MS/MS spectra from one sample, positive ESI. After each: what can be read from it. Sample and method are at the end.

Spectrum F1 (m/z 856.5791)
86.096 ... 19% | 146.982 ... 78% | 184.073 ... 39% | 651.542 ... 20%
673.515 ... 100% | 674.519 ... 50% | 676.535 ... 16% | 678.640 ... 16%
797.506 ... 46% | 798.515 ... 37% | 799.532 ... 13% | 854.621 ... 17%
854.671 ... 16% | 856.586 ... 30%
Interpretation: Tentatively the lipid PC 40:6 (C48H84NO8P, [M+Na]+). This ion alone may not settle the call. RT = 6.7 min.
Assigned peaks: m/z 86.096 C5H12N+ | m/z 146.982 C2H5NaO4P+ | m/z 797.506 C45H75NaO8P+ (C3H9N lost) | m/z 798.515 C45H76NaO8P+• | m/z 856.586 C48H84NNaO8P+ (precursor)

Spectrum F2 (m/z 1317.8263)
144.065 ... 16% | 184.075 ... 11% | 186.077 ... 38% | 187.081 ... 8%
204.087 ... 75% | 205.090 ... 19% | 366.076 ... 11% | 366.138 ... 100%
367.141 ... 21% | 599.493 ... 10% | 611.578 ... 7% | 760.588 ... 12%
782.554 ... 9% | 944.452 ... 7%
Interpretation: Ion formula probably C65H117N6O21+. RT = 5.3 min.
Assigned peaks: m/z 144.065 C6H10NO3+ | m/z 184.075 C12H10NO+ | m/z 186.077 C9H8N5+ | m/z 366.138 C12H22N4O9+• | m/z 944.452 C39H70N5O21+

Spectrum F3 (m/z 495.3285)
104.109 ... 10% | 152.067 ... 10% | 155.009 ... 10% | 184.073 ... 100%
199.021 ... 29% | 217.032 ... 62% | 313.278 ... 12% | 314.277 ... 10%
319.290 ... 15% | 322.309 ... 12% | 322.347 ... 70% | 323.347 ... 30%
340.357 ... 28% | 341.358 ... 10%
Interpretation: Formula: undetermined. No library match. RT = 5.4 min

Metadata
Species: Mus musculus
MS platform: impact
Genotype: ApoE knockout
Material: feces
Title: ApoE-Knockout Mice Hypoxia Antibiotics
Tags: Fecal, Mouse, Hypoxia
